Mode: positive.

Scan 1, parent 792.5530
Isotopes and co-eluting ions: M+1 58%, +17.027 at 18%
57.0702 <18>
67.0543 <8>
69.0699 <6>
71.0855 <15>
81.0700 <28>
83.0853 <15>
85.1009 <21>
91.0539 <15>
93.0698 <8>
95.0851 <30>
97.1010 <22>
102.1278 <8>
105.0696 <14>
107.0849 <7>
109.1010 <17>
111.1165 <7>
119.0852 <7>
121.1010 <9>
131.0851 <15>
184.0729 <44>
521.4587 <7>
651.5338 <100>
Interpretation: Mass differences fit C2H8NO4P to 651.5338. Ion formula probably C45H79NO8P+. Confidence 0.85. tR 1550 s. Energy setting: 27.5.

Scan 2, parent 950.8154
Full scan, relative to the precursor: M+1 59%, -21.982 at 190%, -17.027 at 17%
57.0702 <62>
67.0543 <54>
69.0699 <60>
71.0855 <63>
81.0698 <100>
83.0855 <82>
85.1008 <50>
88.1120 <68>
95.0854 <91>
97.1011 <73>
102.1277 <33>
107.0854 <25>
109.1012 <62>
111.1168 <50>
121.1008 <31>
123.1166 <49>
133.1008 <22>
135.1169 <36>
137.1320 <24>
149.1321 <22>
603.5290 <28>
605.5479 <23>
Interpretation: Ion formula probably C59H109NNaO6+. Another ion of the same compound would help confirm this. Confidence 0.80. tR 1539 s. Energy setting: 27.5.

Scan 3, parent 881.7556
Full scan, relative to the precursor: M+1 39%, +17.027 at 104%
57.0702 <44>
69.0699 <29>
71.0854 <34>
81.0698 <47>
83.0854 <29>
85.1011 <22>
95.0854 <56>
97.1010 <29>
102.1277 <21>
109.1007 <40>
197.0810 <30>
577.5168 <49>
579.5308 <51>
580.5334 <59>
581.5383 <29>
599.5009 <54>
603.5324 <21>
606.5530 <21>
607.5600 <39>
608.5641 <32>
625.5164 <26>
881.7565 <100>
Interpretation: Ion formula probably C55H102NaO6+. Class: Glycerolipids. This scan alone may not settle the call. Confidence 0.72. tR 1541 s. Energy setting: 27.5.

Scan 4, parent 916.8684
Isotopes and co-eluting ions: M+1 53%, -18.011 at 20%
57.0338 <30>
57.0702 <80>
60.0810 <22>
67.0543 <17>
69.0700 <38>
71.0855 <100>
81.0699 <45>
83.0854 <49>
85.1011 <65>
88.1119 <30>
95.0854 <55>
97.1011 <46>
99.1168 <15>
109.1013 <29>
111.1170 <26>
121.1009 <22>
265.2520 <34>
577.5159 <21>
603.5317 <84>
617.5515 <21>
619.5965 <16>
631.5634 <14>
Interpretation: Ion formula probably C59H114NO5+. Confidence 0.74. tR 1541 s. Energy setting: 27.5.

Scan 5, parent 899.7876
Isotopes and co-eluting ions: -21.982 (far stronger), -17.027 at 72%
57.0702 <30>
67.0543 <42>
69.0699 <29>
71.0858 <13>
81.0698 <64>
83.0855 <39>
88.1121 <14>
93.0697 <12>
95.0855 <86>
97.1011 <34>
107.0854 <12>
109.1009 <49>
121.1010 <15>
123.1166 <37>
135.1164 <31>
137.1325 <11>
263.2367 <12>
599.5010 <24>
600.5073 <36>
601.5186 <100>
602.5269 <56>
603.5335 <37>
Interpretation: Ion formula probably C57H104NO6+. tR 1555 s. Energy setting: 27.5.

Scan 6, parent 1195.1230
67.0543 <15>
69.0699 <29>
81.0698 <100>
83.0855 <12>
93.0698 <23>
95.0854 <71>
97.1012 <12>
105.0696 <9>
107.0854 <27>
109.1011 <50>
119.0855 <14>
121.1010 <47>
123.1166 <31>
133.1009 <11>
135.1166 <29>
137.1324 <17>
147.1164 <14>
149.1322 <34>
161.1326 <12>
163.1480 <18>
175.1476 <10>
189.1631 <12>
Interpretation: Ion formula probably C85H144NO+. Another ion of the same compound would help confirm this. Confidence 0.58. tR 1548 s. Energy setting: 27.5.

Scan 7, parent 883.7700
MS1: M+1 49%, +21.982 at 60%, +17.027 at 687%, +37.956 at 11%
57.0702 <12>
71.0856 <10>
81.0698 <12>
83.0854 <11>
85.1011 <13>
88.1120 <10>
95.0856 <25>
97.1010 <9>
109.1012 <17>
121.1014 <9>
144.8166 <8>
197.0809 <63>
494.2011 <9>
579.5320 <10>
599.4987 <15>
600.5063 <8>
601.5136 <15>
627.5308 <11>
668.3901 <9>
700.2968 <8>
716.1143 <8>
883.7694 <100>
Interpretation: Low-mass fragments fit 109.1012 C8H13+, 95.0856 C7H11+, 85.1011 C6H13+, 81.0698 C6H9+, 57.0702 C4H9+. No formula scored well. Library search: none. tR 1541 s. Energy setting: 27.5.

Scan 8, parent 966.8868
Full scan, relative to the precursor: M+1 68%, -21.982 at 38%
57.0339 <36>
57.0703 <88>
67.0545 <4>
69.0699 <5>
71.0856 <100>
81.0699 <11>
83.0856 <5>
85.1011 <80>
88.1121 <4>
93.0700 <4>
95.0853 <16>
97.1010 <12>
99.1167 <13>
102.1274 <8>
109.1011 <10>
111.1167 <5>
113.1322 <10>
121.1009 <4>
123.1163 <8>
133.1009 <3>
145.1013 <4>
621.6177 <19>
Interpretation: Ion formula probably C63H116NO5+. Another ion of the same compound would help confirm this. Confidence 0.65. tR 1539 s. Energy setting: 27.5.

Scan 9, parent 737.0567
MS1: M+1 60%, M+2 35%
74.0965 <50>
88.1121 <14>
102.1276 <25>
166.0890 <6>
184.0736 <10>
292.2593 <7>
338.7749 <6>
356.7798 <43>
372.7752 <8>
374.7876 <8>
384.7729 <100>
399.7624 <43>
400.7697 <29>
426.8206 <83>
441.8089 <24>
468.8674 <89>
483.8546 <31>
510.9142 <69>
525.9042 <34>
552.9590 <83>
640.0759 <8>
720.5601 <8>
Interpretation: Low-mass fragments fit 102.1276 C6H16N+, 88.1121 C5H14N+, 74.0965 C4H12N+. No formula scored well. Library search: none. tR 1554 s. Energy setting: 27.5.

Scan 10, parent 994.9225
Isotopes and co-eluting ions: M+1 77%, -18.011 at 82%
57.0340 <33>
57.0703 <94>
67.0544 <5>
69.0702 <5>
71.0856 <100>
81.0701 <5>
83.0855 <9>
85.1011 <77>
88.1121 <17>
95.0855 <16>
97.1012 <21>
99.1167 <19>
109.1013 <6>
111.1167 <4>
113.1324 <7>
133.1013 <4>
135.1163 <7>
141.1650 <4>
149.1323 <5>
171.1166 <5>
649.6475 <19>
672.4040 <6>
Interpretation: Low-mass fragments fit 97.1012 C7H13+, 85.1011 C6H13+, 71.0856 C5H11+, 57.0703 C4H9+, 57.0340 C3H5O+. No formula scored well. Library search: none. tR 1556 s. Energy setting: 27.5.

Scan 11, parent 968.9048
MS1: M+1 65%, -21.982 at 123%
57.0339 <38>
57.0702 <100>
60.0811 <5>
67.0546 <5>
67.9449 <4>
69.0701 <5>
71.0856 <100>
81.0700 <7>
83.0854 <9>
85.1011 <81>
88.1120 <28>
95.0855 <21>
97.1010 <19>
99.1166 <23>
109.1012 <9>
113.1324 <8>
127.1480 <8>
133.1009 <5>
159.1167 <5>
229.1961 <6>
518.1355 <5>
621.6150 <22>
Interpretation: Low-mass fragments fit 88.1120 C5H14N+, 85.1011 C6H13+, 71.0856 C5H11+, 57.0702 C4H9+, 57.0339 C3H5O+. No formula scored well. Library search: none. tR 1551 s. Energy setting: 27.5.

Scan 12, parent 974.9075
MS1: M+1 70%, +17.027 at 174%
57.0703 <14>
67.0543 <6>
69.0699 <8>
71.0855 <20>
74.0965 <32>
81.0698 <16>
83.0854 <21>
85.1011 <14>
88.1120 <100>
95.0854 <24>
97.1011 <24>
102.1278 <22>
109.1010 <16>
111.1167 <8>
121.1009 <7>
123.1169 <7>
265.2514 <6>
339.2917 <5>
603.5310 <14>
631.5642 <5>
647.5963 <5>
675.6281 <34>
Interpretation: Ion formula probably C62H120NO6+. Class: Glycerolipids. Confidence 0.87. tR 1551 s. Energy setting: 27.5.

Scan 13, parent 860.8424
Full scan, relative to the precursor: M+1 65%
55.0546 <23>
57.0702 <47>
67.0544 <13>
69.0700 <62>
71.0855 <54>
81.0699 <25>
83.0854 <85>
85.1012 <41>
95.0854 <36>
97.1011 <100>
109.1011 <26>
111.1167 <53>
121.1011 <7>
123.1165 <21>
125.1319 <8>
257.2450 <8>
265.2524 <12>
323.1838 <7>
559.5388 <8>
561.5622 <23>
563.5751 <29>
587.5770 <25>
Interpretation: Low-mass fragments fit 111.1167 C8H15+, 97.1011 C7H13+, 83.0854 C6H11+, 71.0855 C5H11+, 69.0700 C5H9+. No formula scored well. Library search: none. tR 1553 s. Energy setting: 27.5.

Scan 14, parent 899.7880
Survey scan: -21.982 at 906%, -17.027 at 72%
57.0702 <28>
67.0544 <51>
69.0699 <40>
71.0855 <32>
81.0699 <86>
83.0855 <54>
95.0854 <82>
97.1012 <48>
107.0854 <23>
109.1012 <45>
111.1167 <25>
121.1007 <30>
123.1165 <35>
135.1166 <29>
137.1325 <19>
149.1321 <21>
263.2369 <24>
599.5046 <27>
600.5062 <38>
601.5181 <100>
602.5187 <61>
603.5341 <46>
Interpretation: Ion formula probably C57H104NO6+. tR 1539 s. Energy setting: 27.5.

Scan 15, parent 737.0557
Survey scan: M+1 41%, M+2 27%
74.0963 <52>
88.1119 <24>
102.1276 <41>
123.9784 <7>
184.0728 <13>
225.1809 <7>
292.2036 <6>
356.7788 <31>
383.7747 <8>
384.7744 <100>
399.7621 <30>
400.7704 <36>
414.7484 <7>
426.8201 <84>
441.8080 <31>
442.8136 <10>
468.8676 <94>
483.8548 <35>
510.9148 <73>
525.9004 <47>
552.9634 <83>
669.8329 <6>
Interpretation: Low-mass fragments fit 102.1276 C6H16N+, 88.1119 C5H14N+, 74.0963 C4H12N+. No formula scored well. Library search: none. tR 1543 s. Energy setting: 27.5.

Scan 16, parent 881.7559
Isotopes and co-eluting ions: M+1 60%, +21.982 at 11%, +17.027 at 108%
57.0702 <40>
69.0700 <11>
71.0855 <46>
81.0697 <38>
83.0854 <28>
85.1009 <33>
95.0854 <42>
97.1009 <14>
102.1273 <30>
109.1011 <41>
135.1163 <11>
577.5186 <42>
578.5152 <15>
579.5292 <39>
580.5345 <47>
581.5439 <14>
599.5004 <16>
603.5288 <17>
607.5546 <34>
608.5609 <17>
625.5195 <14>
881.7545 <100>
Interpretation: Ion formula probably C55H102NaO6+. Confidence 0.73. tR 1553 s. Energy setting: 27.5.

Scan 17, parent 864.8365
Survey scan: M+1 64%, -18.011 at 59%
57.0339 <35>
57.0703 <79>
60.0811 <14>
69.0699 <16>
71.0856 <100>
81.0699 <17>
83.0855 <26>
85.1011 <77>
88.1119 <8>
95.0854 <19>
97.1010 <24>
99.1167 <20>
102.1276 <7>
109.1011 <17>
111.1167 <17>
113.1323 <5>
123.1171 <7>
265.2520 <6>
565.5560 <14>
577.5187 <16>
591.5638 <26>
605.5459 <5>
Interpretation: Ion formula probably C55H110NO5+. tR 1540 s. Energy setting: 27.5.

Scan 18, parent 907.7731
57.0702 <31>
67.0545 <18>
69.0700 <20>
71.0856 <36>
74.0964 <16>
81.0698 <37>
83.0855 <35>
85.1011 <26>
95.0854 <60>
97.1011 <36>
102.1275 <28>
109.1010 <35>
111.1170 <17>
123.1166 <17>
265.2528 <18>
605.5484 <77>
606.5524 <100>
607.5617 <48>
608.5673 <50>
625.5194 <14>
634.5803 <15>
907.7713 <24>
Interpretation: Ion formula probably C59H103O6+. Another ion of the same compound would help confirm this. Confidence 0.68. The spectrum may be mixed. tR 1545 s. Energy setting: 27.5.

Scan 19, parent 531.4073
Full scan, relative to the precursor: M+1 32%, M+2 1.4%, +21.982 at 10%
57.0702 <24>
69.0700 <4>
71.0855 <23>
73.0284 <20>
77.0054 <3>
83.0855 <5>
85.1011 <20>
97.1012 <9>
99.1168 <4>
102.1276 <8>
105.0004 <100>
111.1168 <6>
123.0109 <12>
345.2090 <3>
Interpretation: [M+H]+ of C30H58O5S; probably CCCCCCCCCCCCOC(=O)CCSCCC(=O)OCCCCCCC(O)CCCCC or a near isomer. Confidence 0.86. tR 1552 s. Energy setting: 27.5.
Possible structures for C30H58O5S [M+H]+ (probability): Didodecyl 3,3'-sulphinylbispropionate, CCCCCCCCCCCCOC(=O)CC[S+]([O-])CCC(=O)OCCCCCCCCCCCC 30%; CCCCCCCCCCCCOC(=O)CCSCCC(=O)OCCCCCCC(O)CCCCC 5%; CCCCCCCCCCCCOC(=O)CCSCC(O)C(=O)OCCCCCCCCCCCC 4%; CC(C)CCCCCCCCCOC(=O)CC[S+]([O-])CCC(=O)OCCCCCCCCCC(C)C (in silico) 3%; CCCCCCCCCCCCOC(=O)CCSCCC(=O)OCCCCCCCCCCCCO (in silico) 3%; none of these 55%

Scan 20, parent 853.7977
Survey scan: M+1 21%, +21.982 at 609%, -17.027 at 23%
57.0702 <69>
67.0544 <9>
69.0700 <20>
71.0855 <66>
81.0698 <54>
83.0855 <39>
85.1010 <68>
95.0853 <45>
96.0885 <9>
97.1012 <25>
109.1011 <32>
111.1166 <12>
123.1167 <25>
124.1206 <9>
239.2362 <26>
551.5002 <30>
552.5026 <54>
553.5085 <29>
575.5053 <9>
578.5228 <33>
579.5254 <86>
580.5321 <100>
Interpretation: Low-mass fragments fit 95.0853 C7H11+, 85.1010 C6H13+, 81.0698 C6H9+, 71.0855 C5H11+, 57.0702 C4H9+. No formula scored well. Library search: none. tR 1542 s. Energy setting: 27.5.

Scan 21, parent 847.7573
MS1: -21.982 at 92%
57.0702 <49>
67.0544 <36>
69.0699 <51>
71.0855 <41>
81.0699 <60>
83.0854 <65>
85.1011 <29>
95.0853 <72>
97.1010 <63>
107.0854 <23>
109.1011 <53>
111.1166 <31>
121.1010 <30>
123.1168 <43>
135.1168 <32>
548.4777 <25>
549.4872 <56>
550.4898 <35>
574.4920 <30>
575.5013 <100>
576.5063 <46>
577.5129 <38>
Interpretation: Ion formula probably C53H100NO6+. tR 1542 s. Energy setting: 27.5.

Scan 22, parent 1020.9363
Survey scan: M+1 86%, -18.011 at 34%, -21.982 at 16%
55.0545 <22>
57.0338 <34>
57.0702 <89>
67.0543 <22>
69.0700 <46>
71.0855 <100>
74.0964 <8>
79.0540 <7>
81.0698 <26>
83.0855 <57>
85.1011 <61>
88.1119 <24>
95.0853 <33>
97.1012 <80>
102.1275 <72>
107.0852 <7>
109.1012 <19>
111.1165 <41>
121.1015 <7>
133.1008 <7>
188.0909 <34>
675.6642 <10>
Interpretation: Low-mass fragments fit 102.1275 C6H16N+, 97.1012 C7H13+, 85.1011 C6H13+, 71.0855 C5H11+, 57.0702 C4H9+. No formula scored well. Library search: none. tR 1550 s. Energy setting: 27.5.

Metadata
Mass spectrometer: Thermo Q Exactive Orbitrap
Run details: run type: pooled QC; method: positive mode; treatment: Control Diet; genotype: WT; sample source: Heart; material: Heart
Project: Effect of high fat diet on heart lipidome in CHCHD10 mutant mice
